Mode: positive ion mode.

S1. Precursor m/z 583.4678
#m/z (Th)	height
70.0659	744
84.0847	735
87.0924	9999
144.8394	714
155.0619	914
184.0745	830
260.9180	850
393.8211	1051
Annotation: Fragments with one fitting formula: 87.0924 C4H11N2+, 70.0659 C4H8N+. Retention time: 919 s.

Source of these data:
MS platform: Q Exactive
Preparation in this study: Mouse whole brain chloroform lipid extract diluted 3x; reverse phase LC, Q Exactive, positive electrospray, MS/MS with inclusion list at several collision energies.
Study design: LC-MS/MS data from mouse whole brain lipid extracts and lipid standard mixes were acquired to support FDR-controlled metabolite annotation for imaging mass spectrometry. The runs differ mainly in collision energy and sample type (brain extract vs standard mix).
This injection: material: lipid standard mix; run type: standard
Study: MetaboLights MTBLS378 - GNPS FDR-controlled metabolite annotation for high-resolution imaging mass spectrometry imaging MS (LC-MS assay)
Keywords: GNPS Metabolomics MetaboLights
Repository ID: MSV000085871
